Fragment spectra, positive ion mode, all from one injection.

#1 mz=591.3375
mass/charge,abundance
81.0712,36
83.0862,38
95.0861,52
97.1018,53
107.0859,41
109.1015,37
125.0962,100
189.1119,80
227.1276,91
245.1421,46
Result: Low-mass fragments fit 109.1015 C8H13+, 107.0859 C8H11+, 97.1018 C7H13+, 95.0861 C7H11+, 83.0862 C6H11+. No confident formula. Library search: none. It comes off at 4.4 min.

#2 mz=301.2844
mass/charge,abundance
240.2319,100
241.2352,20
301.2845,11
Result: Likely lauramidopropyl dimethylamine oxide, CCCCCCCCCCCC(=O)NCCC[N+](C)(C)[O-] or a close isomer (C17H36N2O2, [M+H]+). Class: Fatty Acyls. It comes off at 4.4 min.
Fragment ions: 301.2845 C17H37N2O2+ (precursor) | 240.2319 C15H30NO+ (loss of C2H7NO)
Possible structures for C17H36N2O2 [M+H]+ (probability): lauramidopropyl dimethylamine oxide, CCCCCCCCCCCC(=O)NCCC[N+](C)(C)[O-] (76%) | something else (24%)

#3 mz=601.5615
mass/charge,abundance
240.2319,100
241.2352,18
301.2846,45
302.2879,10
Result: Tentative composition C34H73N4O4+. It comes off at 4.4 min.
Fragment ions: 301.2846 C17H37N2O2+ | 240.2319 C15H30NO+
Possible structures for C17H36N2O2 [2M+H]+ (probability): lauramidopropyl dimethylamine oxide, CCCCCCCCCCCC(=O)NCCC[N+](C)(C)[O-] (30%) | something else (70%)

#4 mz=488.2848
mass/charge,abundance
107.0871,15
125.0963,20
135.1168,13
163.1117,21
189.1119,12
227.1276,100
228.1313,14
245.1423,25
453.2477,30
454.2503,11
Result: Losses from the precursor: H2O + NH3 to 453.2477. Low-mass fragments fit 135.1168 C10H15+. No confident formula. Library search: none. It comes off at 4.5 min.

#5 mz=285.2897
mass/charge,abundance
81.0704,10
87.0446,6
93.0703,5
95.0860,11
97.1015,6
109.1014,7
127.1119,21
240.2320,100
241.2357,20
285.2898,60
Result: Tentatively N-[3-(Dimethylamino)propyl]dodecanamide, CCCCCCCCCCCC(=O)NCCCN(C)C or a related isomer (C17H36N2O, [M+H]+). This scan alone may not settle the call. It comes off at 4.5 min.
Fragment ions: 285.2898 C17H37N2O+ (precursor) | 240.2320 C15H30NO+ (loss of C2H7N) | 127.1119 C8H15O+ | 109.1014 C8H13+ | 97.1015 C7H13+ | 95.0860 C7H11+ | 93.0703 C7H9+ | 81.0704 C6H9+
Possible structures for C17H36N2O [M+H]+ (probability): N-[3-(Dimethylamino)propyl]dodecanamide, CCCCCCCCCCCC(=O)NCCCN(C)C (51%) | something else (49%)

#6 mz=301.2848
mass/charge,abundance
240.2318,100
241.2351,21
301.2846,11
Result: Likely lauramidopropyl dimethylamine oxide, CCCCCCCCCCCC(=O)NCCC[N+](C)(C)[O-] or a close isomer (C17H36N2O2, [M+H]+). Class: Fatty Acyls. It comes off at 4.5 min.
Fragment ions: 301.2846 C17H37N2O2+ (precursor) | 240.2318 C15H30NO+ (loss of C2H7NO)
Possible structures for C17H36N2O2 [M+H]+ (probability): lauramidopropyl dimethylamine oxide, CCCCCCCCCCCC(=O)NCCC[N+](C)(C)[O-] (76%) | something else (24%)

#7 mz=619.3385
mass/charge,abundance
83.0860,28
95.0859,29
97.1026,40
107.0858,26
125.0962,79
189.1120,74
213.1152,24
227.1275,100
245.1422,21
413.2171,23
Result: Low-mass fragments fit 107.0858 C8H11+, 95.0859 C7H11+, 83.0860 C6H11+. No confident formula. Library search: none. It comes off at 4.6 min.

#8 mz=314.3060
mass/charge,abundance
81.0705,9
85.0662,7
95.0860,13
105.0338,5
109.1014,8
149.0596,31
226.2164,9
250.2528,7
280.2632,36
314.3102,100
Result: Low-mass fragments fit 109.1014 C8H13+, 95.0860 C7H11+, 81.0705 C6H9+. No confident formula. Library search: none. It comes off at 4.6 min.

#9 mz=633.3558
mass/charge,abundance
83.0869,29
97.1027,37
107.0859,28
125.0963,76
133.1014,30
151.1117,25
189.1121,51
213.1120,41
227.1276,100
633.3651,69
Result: Low-mass fragments fit 133.1014 C10H13+, 107.0859 C8H11+. No confident formula. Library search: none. It comes off at 4.6 min.

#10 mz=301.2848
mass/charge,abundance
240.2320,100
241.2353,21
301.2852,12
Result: Likely lauramidopropyl dimethylamine oxide, CCCCCCCCCCCC(=O)NCCC[N+](C)(C)[O-] or a close isomer (C17H36N2O2, [M+H]+). Class: Fatty Acyls. It comes off at 4.6 min.
Fragment ions: 301.2852 C17H37N2O2+ (precursor) | 240.2320 C15H30NO+ (loss of C2H7NO)
Possible structures for C17H36N2O2 [M+H]+ (probability): lauramidopropyl dimethylamine oxide, CCCCCCCCCCCC(=O)NCCC[N+](C)(C)[O-] (76%) | something else (24%)

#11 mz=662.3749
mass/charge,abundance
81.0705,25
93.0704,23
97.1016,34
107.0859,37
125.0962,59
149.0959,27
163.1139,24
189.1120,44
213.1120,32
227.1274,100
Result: Tentative composition C32H56NO13+. This scan alone may not settle the call. It comes off at 4.7 min.
Fragment ions: 227.1274 C12H19O4+ | 213.1120 C11H17O4+ | 189.1120 C9H17O4+ | 149.0959 C10H13O+ | 107.0859 C8H11+ | 97.1016 C7H13+ | 93.0704 C7H9+ | 81.0705 C6H9+

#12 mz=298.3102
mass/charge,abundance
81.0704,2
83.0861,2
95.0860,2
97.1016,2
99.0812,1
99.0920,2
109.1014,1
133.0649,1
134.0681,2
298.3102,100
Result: Tentative composition C19H40NO+. This scan alone may not settle the call. It comes off at 4.7 min.
Fragment ions: 298.3102 C19H40NO+ (precursor) | 109.1014 C8H13+ | 99.0812 C6H11O+ | 97.1016 C7H13+ | 95.0860 C7H11+ | 83.0861 C6H11+ | 81.0704 C6H9+

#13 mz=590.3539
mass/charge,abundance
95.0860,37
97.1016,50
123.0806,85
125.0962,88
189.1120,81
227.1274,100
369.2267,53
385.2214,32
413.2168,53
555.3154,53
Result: Tentative composition C29H52NO11+. It comes off at 4.7 min.
Fragment ions: 555.3154 C29H47O10+ (loss of H2O + NH3) | 413.2168 C21H33O8+ | 385.2214 C20H33O7+ | 369.2267 C20H33O6+ | 227.1274 C12H19O4+ | 189.1120 C9H17O4+ | 97.1016 C7H13+ | 95.0860 C7H11+

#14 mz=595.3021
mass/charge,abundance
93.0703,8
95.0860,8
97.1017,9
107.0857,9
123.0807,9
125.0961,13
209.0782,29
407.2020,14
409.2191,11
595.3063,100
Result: Low-mass fragments fit 107.0857 C8H11+, 97.1017 C7H13+, 95.0860 C7H11+, 93.0703 C7H9+. No confident formula. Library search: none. It comes off at 4.7 min.

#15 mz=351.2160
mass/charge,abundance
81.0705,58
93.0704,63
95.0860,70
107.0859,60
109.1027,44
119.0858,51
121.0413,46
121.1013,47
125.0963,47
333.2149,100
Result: Low-mass fragments fit 119.0858 C9H11+, 107.0859 C8H11+, 95.0860 C7H11+, 93.0704 C7H9+, 81.0705 C6H9+. No confident formula. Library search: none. It comes off at 4.7 min.

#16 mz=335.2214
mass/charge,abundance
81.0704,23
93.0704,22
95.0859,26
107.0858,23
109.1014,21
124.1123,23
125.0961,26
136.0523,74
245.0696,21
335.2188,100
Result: Low-mass fragments fit 124.1123 C8H14N+, 109.1014 C8H13+, 107.0858 C8H11+, 95.0859 C7H11+, 93.0704 C7H9+, 81.0704 C6H9+. No confident formula. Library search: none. It comes off at 4.7 min.

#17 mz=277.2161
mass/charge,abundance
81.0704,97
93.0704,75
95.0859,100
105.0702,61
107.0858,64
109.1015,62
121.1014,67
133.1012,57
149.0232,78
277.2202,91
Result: Low-mass fragments fit 133.1012 C10H13+, 109.1015 C8H13+, 107.0858 C8H11+, 105.0702 C8H9+, 95.0859 C7H11+, 93.0704 C7H9+, 81.0704 C6H9+. No confident formula. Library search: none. It comes off at 4.7 min.

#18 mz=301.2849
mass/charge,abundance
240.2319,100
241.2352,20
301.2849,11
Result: Likely lauramidopropyl dimethylamine oxide, CCCCCCCCCCCC(=O)NCCC[N+](C)(C)[O-] or a close isomer (C17H36N2O2, [M+H]+). Class: Fatty Acyls. It comes off at 4.7 min.
Fragment ions: 301.2849 C17H37N2O2+ (precursor) | 240.2319 C15H30NO+ (loss of C2H7NO)
Possible structures for C17H36N2O2 [M+H]+ (probability): lauramidopropyl dimethylamine oxide, CCCCCCCCCCCC(=O)NCCC[N+](C)(C)[O-] (76%) | something else (24%)

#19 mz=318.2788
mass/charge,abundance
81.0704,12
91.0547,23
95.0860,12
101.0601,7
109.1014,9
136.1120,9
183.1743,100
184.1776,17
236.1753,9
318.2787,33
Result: C21H36NO+; most likely C21H36NO as [M]+. No structure assigned. It comes off at 4.8 min.
Fragment ions: 318.2787 C21H36NO+ (precursor) | 183.1743 C12H23O+ | 136.1120 C9H14N+ | 109.1014 C8H13+ | 95.0860 C7H11+ | 91.0547 C7H7+ | 81.0704 C6H9+
Possible structures for C21H36NO [M]+ (probability): CCCCCCCCC(=O)CCC[N+](C)(C)Cc1ccccc1 (in silico) (13%) | something else (87%)

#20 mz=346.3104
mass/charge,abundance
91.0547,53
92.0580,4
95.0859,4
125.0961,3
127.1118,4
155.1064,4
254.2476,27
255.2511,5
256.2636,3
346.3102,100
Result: C23H40NO+; most likely C23H40NO as [M]+. No structure assigned. Class: Benzene and substituted derivatives. It comes off at 4.8 min.
Fragment ions: 346.3102 C23H40NO+ (precursor) | 256.2636 C16H34NO+ (loss of C7H6) | 254.2476 C16H32NO+ (loss of C7H8) | 127.1118 C8H15O+ | 95.0859 C7H11+ | 91.0547 C7H7+
Possible structures for C23H40NO [M]+ (probability): CC(=O)CCCCCCCCCCCC[N+](C)(C)Cc1ccccc1 (25%) | something else (75%)

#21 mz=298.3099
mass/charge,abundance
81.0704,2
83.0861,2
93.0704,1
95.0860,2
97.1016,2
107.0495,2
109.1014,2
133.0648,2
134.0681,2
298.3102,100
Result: C19H40NO+; most likely C19H39NO as [M+H]+. No structure assigned. It comes off at 4.8 min.
Fragment ions: 298.3102 C19H40NO+ (precursor) | 109.1014 C8H13+ | 97.1016 C7H13+ | 95.0860 C7H11+ | 93.0704 C7H9+ | 83.0861 C6H11+ | 81.0704 C6H9+

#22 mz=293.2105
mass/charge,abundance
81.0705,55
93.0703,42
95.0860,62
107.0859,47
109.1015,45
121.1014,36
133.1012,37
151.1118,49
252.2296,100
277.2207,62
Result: Composition C18H29O3+; not identified further. Class: Fatty Acyls. It comes off at 4.8 min.
Fragment ions: 151.1118 C10H15O+ | 133.1012 C10H13+ | 109.1015 C8H13+ | 107.0859 C8H11+ | 95.0860 C7H11+ | 93.0703 C7H9+ | 81.0705 C6H9+

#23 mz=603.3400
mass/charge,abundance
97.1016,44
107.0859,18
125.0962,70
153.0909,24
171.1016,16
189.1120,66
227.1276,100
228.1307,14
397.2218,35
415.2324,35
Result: Tentative composition C30H51O12+. It comes off at 4.9 min.
Fragment ions: 415.2324 C21H35O8+ | 397.2218 C21H33O7+ | 227.1276 C12H19O4+ | 189.1120 C9H17O4+ | 171.1016 C9H15O3+ | 153.0909 C9H13O2+ | 107.0859 C8H11+ | 97.1016 C7H13+

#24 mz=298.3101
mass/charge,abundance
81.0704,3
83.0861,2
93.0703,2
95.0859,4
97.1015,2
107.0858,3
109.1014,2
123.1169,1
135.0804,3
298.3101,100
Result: Tentative composition C19H40NO+. It comes off at 4.9 min.
Fragment ions: 298.3101 C19H40NO+ (precursor) | 123.1169 C9H15+ | 109.1014 C8H13+ | 107.0858 C8H11+ | 97.1015 C7H13+ | 95.0859 C7H11+ | 93.0703 C7H9+ | 83.0861 C6H11+ | 81.0704 C6H9+

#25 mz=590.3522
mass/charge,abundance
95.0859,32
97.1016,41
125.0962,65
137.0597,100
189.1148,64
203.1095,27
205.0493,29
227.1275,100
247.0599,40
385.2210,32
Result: Tentative composition C29H52NO11+. This scan alone may not settle the call. It comes off at 4.9 min.
Fragment ions: 385.2210 C20H33O7+ | 247.0599 C13H11O5+ | 227.1275 C12H19O4+ | 205.0493 C11H9O4+ | 189.1148 C12H15NO+• | 137.0597 C8H9O2+ | 97.1016 C7H13+ | 95.0859 C7H11+

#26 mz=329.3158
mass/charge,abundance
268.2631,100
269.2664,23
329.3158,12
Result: Likely N,N-dimethyl-3-(tetradecanoylamino)propan-1-amine oxide, CCCCCCCCCCCCCC(=O)NCCC[N+](C)(C)[O-] or a close isomer (C19H40N2O2, [M+H]+). Class: Fatty Acyls. It comes off at 5.0 min.
Fragment ions: 329.3158 C19H41N2O2+ (precursor) | 268.2631 C17H34NO+ (loss of C2H7NO)
Possible structures for C19H40N2O2 [M+H]+ (probability): N,N-dimethyl-3-(tetradecanoylamino)propan-1-amine oxide, CCCCCCCCCCCCCC(=O)NCCC[N+](C)(C)[O-] (80%) | something else (20%)

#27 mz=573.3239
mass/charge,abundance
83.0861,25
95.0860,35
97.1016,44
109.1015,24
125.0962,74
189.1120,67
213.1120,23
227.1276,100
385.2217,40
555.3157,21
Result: Tentative composition C25H45N6O9+. This spectrum alone may not be enough to confirm it. It comes off at 5.0 min.
Fragment ions: 555.3157 C25H43N6O8+ (loss of H2O) | 385.2217 C20H33O7+ | 227.1276 C12H19O4+ | 213.1120 C11H17O4+ | 189.1120 C9H17O4+ | 109.1015 C8H13+ | 97.1016 C7H13+ | 95.0860 C7H11+ | 83.0861 C6H11+

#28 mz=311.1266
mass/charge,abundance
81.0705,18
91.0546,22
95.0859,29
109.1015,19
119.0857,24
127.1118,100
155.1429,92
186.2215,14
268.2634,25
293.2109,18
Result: Low-mass fragments fit 127.1118 C8H15O+, 119.0857 C9H11+, 109.1015 C8H13+, 95.0859 C7H11+, 91.0546 C7H7+, 81.0705 C6H9+. Often a marker: 91.0546 (benzyl or tropylium); isomers are possible. Candidate ion formulas, none certain: C11H23N2O6S+, score 0.28; C19H19O4+, score 0.20. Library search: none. It comes off at 5.0 min.

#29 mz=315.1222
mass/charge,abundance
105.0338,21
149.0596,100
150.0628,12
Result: Likely Diethylene glycol dibenzoate, O=C(OCCOCCOC(=O)c1ccccc1)c1ccccc1 or a close isomer (C18H18O5, [M+H]+). It comes off at 5.1 min.
Fragment ions: 149.0596 C9H9O2+ | 105.0338 C7H5O+
Possible structures for C18H18O5 [M+H]+ (probability): Diethylene glycol dibenzoate, O=C(OCCOCCOC(=O)c1ccccc1)c1ccccc1 (42%) | something else (58%)

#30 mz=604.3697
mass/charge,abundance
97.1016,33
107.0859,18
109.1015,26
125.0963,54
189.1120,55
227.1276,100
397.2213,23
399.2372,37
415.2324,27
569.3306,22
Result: Tentative composition C30H54NO11+. It comes off at 5.1 min.
Fragment ions: 569.3306 C30H49O10+ (loss of H2O + NH3) | 415.2324 C21H35O8+ | 399.2372 C21H35O7+ | 397.2213 C21H33O7+ | 227.1276 C12H19O4+ | 189.1120 C9H17O4+ | 109.1015 C8H13+ | 107.0859 C8H11+ | 97.1016 C7H13+

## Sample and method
Organism listed for the study: Bike
Mass spectrometer: Q Exactive
Preparation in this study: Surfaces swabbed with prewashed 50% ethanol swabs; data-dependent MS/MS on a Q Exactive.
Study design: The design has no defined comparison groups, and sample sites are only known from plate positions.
Run details: setting: bike and helmet surfaces; extract: 50% ethanol swab; material: swab of bike, helmet or lock surface
Data set: Wide MS Course Human Habitat Group 1
MassIVE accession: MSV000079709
